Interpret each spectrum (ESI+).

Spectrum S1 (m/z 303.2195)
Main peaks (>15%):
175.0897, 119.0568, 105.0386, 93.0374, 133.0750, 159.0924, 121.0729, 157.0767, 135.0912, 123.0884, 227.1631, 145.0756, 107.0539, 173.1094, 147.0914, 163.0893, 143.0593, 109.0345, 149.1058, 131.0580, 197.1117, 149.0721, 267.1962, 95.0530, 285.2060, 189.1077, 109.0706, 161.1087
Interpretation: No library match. No confident formula. Low-mass fragments fit 135.0912 C8H11N2+. Eluted at 0.0 min.

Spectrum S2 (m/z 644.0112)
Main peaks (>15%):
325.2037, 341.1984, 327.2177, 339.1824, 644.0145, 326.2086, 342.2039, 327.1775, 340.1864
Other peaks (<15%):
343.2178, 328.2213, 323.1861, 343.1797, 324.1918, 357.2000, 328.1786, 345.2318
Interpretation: Reads as inorganic or metal-containing ion. A better scan would help confirm this. Eluted at 0.1 min.

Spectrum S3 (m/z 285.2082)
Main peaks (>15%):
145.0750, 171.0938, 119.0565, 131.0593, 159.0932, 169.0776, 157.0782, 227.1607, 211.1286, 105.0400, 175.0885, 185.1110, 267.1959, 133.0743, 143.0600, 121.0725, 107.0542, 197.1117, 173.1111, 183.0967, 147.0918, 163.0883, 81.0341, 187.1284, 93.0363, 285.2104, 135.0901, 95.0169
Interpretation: Reads as inorganic or metal-containing ion. A better scan would help confirm this. Eluted at 0.1 min.

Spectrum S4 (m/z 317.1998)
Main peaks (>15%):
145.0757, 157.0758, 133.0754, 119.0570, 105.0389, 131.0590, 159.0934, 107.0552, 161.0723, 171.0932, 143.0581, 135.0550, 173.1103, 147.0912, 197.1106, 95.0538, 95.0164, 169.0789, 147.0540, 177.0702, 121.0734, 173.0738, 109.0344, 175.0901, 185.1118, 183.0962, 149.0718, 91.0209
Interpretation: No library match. No confident formula. Eluted at 0.2 min.

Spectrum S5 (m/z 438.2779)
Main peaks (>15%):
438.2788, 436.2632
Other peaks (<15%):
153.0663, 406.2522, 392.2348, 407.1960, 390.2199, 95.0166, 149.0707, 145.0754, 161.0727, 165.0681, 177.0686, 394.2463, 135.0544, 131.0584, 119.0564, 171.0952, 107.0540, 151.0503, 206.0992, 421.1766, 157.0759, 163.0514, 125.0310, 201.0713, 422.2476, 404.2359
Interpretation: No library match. No confident formula. Losses from the precursor: C2H6O to 392.2348. Low-mass fragments fit 153.0663 C7H9N2O2+. Eluted at 0.4 min.

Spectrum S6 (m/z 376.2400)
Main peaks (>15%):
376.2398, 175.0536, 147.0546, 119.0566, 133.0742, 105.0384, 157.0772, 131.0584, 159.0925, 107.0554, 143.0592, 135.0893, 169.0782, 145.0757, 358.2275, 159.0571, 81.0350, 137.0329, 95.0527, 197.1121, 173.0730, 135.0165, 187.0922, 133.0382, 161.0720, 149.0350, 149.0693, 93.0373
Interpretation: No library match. No confident formula. Eluted at 0.5 min.

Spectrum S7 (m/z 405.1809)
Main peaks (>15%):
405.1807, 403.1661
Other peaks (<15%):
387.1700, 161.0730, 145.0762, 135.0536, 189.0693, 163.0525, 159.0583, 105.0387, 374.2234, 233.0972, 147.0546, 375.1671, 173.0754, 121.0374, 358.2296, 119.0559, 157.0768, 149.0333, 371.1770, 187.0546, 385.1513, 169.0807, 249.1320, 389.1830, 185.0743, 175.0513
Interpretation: Tentative composition C24H25N2O4+. A better scan would help confirm this. Eluted at 0.5 min.

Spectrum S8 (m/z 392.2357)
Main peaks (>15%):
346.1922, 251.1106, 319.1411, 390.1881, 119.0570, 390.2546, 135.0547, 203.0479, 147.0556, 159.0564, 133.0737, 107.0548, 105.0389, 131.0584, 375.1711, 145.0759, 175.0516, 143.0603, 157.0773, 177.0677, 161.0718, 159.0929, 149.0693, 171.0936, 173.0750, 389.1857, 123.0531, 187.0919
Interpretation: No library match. No confident formula. Losses from the precursor: C2H6O to 346.1922. Eluted at 0.6 min.

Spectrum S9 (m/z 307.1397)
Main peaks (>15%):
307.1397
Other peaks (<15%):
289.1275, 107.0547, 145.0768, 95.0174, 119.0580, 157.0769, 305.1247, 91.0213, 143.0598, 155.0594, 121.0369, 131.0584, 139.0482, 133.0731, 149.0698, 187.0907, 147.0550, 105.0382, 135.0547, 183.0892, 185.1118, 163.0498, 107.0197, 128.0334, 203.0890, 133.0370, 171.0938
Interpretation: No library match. No confident formula. Losses from the precursor: H2O to 289.1275. Eluted at 0.6 min.

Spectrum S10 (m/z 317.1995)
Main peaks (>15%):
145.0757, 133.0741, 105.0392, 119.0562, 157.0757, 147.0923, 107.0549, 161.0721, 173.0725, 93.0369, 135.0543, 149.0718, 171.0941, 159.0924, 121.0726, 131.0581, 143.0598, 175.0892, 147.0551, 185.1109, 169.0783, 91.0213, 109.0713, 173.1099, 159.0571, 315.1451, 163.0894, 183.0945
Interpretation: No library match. No confident formula. Eluted at 0.8 min.

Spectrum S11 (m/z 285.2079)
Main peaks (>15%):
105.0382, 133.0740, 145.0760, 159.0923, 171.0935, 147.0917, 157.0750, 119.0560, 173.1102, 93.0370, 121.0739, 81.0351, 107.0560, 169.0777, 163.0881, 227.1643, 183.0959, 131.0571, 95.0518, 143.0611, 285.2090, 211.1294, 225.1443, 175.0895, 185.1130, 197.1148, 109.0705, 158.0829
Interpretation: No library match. No confident formula. Eluted at 0.8 min.

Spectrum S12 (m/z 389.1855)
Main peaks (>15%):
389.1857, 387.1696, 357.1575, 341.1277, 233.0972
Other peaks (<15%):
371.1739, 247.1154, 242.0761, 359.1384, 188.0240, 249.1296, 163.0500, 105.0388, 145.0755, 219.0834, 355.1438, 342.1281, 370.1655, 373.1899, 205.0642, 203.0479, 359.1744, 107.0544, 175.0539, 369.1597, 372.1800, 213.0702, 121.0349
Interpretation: Tentative composition C24H25N2O3+. May be an in-source fragment. Eluted at 0.9 min.

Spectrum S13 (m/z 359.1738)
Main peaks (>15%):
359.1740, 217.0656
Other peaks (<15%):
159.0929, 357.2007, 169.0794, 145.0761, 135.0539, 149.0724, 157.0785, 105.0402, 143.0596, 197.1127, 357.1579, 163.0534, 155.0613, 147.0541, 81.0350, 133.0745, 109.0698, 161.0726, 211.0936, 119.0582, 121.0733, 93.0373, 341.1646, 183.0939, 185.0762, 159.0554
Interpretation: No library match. No confident formula. Eluted at 1.0 min.

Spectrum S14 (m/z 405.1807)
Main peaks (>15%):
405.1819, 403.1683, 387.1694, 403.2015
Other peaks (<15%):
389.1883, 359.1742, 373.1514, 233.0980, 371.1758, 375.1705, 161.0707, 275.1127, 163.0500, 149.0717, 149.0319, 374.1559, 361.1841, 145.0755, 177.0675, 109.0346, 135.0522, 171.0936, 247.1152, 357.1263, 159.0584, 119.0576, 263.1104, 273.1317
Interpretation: Tentative composition C24H25N2O4+. A better scan would help confirm this. Eluted at 1.0 min.

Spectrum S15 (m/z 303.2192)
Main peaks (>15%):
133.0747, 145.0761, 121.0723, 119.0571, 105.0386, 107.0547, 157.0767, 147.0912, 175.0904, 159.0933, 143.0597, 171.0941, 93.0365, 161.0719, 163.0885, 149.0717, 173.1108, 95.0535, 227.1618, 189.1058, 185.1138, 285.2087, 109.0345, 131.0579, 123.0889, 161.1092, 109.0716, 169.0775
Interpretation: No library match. No confident formula. Losses from the precursor: H2O to 285.2087. Eluted at 1.1 min.

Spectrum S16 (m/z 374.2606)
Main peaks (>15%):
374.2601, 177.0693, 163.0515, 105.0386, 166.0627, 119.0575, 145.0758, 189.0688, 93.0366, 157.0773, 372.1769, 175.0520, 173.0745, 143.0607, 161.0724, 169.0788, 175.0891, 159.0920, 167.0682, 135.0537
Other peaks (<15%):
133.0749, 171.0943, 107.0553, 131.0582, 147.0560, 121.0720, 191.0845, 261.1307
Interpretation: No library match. No confident formula. Eluted at 1.3 min.

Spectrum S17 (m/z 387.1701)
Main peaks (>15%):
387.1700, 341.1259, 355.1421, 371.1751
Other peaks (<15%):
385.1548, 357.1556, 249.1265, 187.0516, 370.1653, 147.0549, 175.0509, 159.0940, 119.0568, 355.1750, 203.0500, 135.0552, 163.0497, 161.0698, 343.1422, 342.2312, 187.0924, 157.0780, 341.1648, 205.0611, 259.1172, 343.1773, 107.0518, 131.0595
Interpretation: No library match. No confident formula. Losses from the precursor: CH4O to 355.1421, CH2O2 to 341.1648. Eluted at 1.3 min.

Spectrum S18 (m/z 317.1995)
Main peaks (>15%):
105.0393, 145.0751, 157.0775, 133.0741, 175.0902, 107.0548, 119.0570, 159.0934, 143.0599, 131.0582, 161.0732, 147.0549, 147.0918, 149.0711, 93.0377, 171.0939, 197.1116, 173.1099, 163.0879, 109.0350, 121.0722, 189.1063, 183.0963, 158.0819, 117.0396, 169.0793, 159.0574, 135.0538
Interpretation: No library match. No confident formula. Eluted at 1.5 min.

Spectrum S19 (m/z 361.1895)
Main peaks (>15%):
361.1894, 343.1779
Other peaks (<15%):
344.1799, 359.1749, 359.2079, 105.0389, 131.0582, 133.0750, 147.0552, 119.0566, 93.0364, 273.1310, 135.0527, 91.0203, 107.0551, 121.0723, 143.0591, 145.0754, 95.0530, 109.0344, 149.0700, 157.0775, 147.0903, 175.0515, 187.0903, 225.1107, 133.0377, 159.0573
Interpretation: Tentative composition C21H26N2NaO2+. Eluted at 1.6 min.
Assigned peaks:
135.0527: C5H8N2NaO+
147.0552: C8H7N2O+
149.0700: C8H9N2O+
343.1779: C21H24N2NaO+ (loss of H2O)
361.1894: C21H26N2NaO2+ precursor

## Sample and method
Organism: Sarcophyton trocheliophorum
Mass spectrometer: maXis
Preparation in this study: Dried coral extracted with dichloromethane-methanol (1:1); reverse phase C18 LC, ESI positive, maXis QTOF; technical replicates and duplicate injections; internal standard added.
This injection: material: soft coral crude extract; extract: dichloromethane-methanol (1:1); method: C18 reverse phase, ESI positive, maXis; setting: West Channel; latitude and longitude as deposited: 7.54 N, 134.47 E
Data set: Sarcophyton coral samples from Palau
Keywords: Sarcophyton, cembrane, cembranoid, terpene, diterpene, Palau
